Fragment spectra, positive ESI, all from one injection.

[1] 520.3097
strong (>30%): 97.1012 [C7H13+] 125.0961 [C8H13O+] 163.1117 [C11H15O+] 181.1223 [C11H17O2+] 191.1065 [C12H15O2+] 227.1278 [C12H19O4+] 259.1536 [C13H23O5+] 283.1534 [C15H23O5+] 301.1638 [C15H25O6+] 485.2740 [C25H41O9+ loss of H2O + NH3]
-> Best ion formula, uncertain: C25H46NO10+. Another ion of the same compound would help confirm this. tR 3.7 min.

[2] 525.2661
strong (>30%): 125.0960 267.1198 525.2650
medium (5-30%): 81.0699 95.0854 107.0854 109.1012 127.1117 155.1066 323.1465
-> Small ions: 127.1117 C8H15O+, 109.1012 C8H13+, 107.0854 C8H11+, 95.0854 C7H11+, 81.0699 C6H9+. Ranked ion formulas (unconfirmed): C22H41N2O12+ (score 0.31, explains 100%). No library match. tR 3.7 min.

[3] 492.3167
strong (>30%): 59.0496 [C3H7O+] 93.0699 [C7H9+] 107.0855 [C8H11+] 125.0960 [C8H13O+] 149.0598 [C9H9O2+]
medium (5-30%): 95.0856 [C7H11+] 99.0441 [C5H7O2+] 109.0648 [C7H9O+] 109.1012 [C8H13+] 193.0858 [C11H13O3+]
-> Ion C24H46NO9+, likely [M+NH4]+ of C24H42O9; structure open. tR 3.7 min.

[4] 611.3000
strong (>30%): 59.0496 [C3H7O+] 93.0699 [C7H9+] 95.0855 [C7H11+] 99.0441 [C5H7O2+] 107.0854 [C8H11+] 123.0804 [C8H11O+] 125.0962 [C8H13O+] 211.0940 [C9H16NaO4+] 227.1278 [C12H19O4+] 611.3049 [precursor]
-> Best ion formula, uncertain: C29H48NaO12+. tR 3.7 min.

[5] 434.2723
strong (>30%): 83.0856 [C6H11+] 95.0855 [C7H11+] 97.1012 [C7H13+] 109.1012 [C8H13+] 125.0961 [C8H13O+] 133.1011 [C10H13+] 215.1279 [C11H19O4+] 227.1278 [C12H19O4+] 259.1536 [C13H23O5+] 399.2377 [C21H35O7+ loss of H2O + NH3]
-> Best ion formula, uncertain: C21H40NO8+. tR 3.8 min.

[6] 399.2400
strong (>30%): 67.0546 [C5H7+] 73.0287 [C3H5O2+] 89.0597 [C4H9O2+] 95.0855 [C7H11+] 97.1012 [C7H13+] 107.0855 [C8H11+] 109.1012 [C8H13+] 125.0961 [C8H13O+] 133.0858 [C6H13O3+] 399.2358 [precursor]
-> Ion C21H35O7+, likely [M+H]+ of C21H34O7; structure open. tR 3.8 min.

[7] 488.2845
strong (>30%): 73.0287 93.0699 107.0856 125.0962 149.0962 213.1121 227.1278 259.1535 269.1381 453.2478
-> Neutral losses: H2O + NH3 to 453.2478. Ranked ion formulas (unconfirmed): C24H42NO9+ (score 0.76, explains 100%). Top candidate: [M+NH4]+ of C24H38O9. If C24H42NO9+: peaks explained: 453.2478 C24H37O8+, 269.1381 C14H21O5+, 259.1535 C13H23O5+, 227.1278 C12H19O4+, 213.1121 C11H17O4+, 149.0962 C10H13O+, 125.0962 C8H13O+, 107.0856 C8H11+, 93.0699 C7H9+, 73.0287 C3H5O2+. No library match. tR 3.8 min.

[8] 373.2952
strong (>30%): 69.0702 [C5H9+] 71.0858 [C5H11+] 81.0700 [C6H9+] 83.0856 [C6H11+] 89.0598 93.0699 [C7H9+] 95.0855 [C7H11+] 97.1012 [C7H13+] 109.1012 [C8H13+] 373.2947 [precursor]
-> A weak lead: MG 18:1;O, C21H40O5, [M+H]+. tR 3.9 min.

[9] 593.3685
strong (>30%): 81.0700 [C6H9+] 95.0855 [C7H11+] 97.1012 [C7H13+] 107.0854 [C8H11+] 109.1012 [C8H13+] 125.0961 [C8H13O+] 189.1121 [C9H17O4+] 227.1261 381.3147 [C27H41O+] 399.3261 [C27H43O2+]
-> Best ion formula, uncertain: C33H53O9+. tR 3.9 min.

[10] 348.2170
strong (>30%): 81.0700 [C6H9+] 95.0855 [C7H11+] 113.0960 [C7H13O+] 134.0964 [C9H12N+] 209.1171 [C12H17O3+] 249.1482 [C15H21O3+ loss of C5H9NO] 267.1588 [C15H23O4+ loss of C5H7N] 313.2366
medium (5-30%): 97.1012 [C7H13+] 121.1011 [C9H13+]
-> Best ion formula, uncertain: C20H30NO4+. tR 3.9 min.

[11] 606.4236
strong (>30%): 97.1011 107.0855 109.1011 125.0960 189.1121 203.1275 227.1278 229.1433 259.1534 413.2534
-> Small ions: 109.1011 C8H13+, 107.0855 C8H11+, 97.1011 C7H13+. Formula: undetermined. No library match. tR 4.0 min.

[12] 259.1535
strong (>30%): 97.1012 [C7H13+] 107.0855 [C8H11+] 125.0961 [C8H13O+] 189.1120 [C9H17O4+ loss of C4H6O] 203.1276 [C10H19O4+ loss of C3H4O] 259.1542 [precursor]
medium (5-30%): 55.0547 [C4H7+] 83.0857 [C6H11+] 135.0804 [C9H11O+] 153.0910 [C9H13O2+]
-> Ion C13H23O5+, likely [M+H]+ of C13H22O5; structure open. tR 4.0 min.
Candidates for C13H22O5 [M+H]+, with the chance of each: COC(=O)CCCCCCCC(=O)OCC1CO1 (in silico): 5%; 9-[(3-methyloxiran-2-yl)methoxy]-9-oxononanoic acid, CC1OC1COC(=O)CCCCCCCC(=O)O: 4%; 10-(oxiran-2-ylmethoxy)-10-oxodecanoic acid, O=C(O)CCCCCCCCC(=O)OCC1CO1: 3%; other: 88%

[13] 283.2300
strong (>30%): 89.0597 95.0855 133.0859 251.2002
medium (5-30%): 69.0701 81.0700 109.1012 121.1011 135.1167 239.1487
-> Small ions: 81.0700 C6H9+, 69.0701 C5H9+. Formula: undetermined. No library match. tR 4.0 min.

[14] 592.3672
strong (>30%): 83.0856 [C6H11+] 89.0597 [C4H9O2+] 95.0855 [C7H11+] 97.1012 [C7H13+] 107.0855 [C8H11+] 125.0961 [C8H13O+] 189.1120 [C9H17O4+] 227.1277 [C12H19O4+] 245.1379 [C12H21O5+] 275.1245
-> Ion C29H54NO11+, likely [M+NH4]+ of C29H50O11; structure open. tR 4.1 min.

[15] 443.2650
strong (>30%): 97.1012 [C7H13+] 107.0855 [C8H11+] 125.0961 [C8H13O+] 203.1276 [C10H19O4+]
medium (5-30%): 73.0286 [C3H5O2+] 83.0856 [C6H11+] 89.0597 [C4H9O2+] 135.0804 [C9H11O+] 153.0910 [C9H13O2+] 443.2641 [precursor]
-> Ion C23H39O8+, likely [M+H]+ of C23H38O8; structure open. tR 4.2 min.

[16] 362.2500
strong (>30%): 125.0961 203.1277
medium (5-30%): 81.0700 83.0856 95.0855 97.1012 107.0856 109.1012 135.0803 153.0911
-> Small ions: 125.0961 C8H13O+, 109.1012 C8H13+, 107.0856 C8H11+, 97.1012 C7H13+, 95.0855 C7H11+, 83.0856 C6H11+, 81.0700 C6H9+. Formula: undetermined. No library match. tR 4.3 min.

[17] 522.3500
strong (>30%): 104.1070 [C5H14NO+] 184.0733
medium (5-30%): 60.0812 [C3H10N+] 86.0965 [C5H12N+] 124.9997 522.3577 [precursor]
weak (<5%): 95.0855 107.0854 125.0959 504.3455
-> Best ion formula, uncertain: C24H54NNaO7P+. Another ion of the same compound would help confirm this. tR 4.4 min.

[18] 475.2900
strong (>30%): 89.0598 [C4H9O2+] 133.0860 [C6H13O3+] 141.0183 [C6H5O4+] 159.0288 [C6H7O5+] 169.0133 [C7H5O5+] 187.0238 [C7H7O6+] 215.0187 [C8H7O7+]
medium (5-30%): 87.0443 [C4H7O2+] 177.1122 [C8H17O4+] 271.0818
-> Ion C24H43O9+, likely [M+H]+ of C24H42O9; structure open. Likely class: Carboxylic acids and derivatives. tR 5.1 min.

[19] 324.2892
strong (>30%): 80.9480 100.1119 [C6H14N+] 126.1278 [C8H16N+] 324.2896 [precursor]
medium (5-30%): 81.0704 [C6H9+] 87.0444 [C4H7O2+] 99.0809 [C6H11O+] 182.1903 [C12H24N+] 208.2071 [C14H26N+] 226.2177 [C14H28NO+ loss of C6H10O]
-> Ion C20H38NO2+, likely [M+H]+ of C20H37NO2; structure open. tR 5.4 min.

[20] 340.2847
strong (>30%): 95.0855 [C7H11+] 140.1070 [C8H14NO+] 224.2010 [C14H26NO+] 242.2113 [C14H28NO2+ loss of C6H10O]
medium (5-30%): 71.0858 [C5H11+] 80.9482 112.1122 [C7H14N+] 196.2060 [C13H26N+] 225.2050 340.2847 [precursor]
-> Ion C20H38NO3+, likely [M+H]+ of C20H37NO3; structure open. tR 5.5 min.

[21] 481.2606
strong (>30%): 481.2622 [precursor]
medium (5-30%): 73.0287 [C3H5O2+] 89.0598 [C4H9O2+] 133.0859 [C6H13O3+] 239.1489 [C10H23O6+]
weak (<5%): 57.0704 [C4H9+] 71.0857 [C5H11+] 80.9481 85.1011 [C6H13+] 124.0139
-> Tentatively decaethylene glycol, OCCOCCOCCOCCOCCOCCOCCOCCOCCOCCO (C20H42O11, [M+Na]+). tR 5.8 min.
Candidates for C20H42O11 [M+Na]+, with the chance of each: decaethylene glycol, OCCOCCOCCOCCOCCOCCOCCOCCOCCOCCO: 68%; other: 32%

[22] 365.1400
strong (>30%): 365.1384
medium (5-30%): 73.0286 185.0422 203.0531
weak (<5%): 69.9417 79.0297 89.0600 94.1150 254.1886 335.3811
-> Small ions: 89.0600 C4H9O2+, 73.0286 C3H5O2+. Possible markers: 89.0600 (polyethylene glycol unit). Formula: undetermined. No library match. tR 6.0 min.

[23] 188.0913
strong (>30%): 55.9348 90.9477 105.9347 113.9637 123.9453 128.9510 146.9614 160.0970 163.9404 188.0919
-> Best ion formula, uncertain: C8H14NO4+. This spectrum alone may not be enough to confirm it. Much of the strong signal is not assigned to this ion. tR 8.9 min.

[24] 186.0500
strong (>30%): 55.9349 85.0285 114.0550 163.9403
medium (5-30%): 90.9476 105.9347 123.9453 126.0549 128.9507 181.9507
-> Small ions: 114.0550 C5H8NO2+, 85.0285 C4H5O2+. Formula: undetermined. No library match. tR 8.9 min.

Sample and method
Source given for the study: environmental samples
Acquired on: Q Exactive
Preparation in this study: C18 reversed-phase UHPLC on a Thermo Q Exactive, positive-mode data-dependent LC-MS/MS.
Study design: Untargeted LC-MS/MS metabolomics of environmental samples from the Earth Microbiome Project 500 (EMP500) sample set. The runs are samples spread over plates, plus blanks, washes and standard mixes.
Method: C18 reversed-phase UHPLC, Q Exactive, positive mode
Project: EMP 500 Metabolomics
Keywords: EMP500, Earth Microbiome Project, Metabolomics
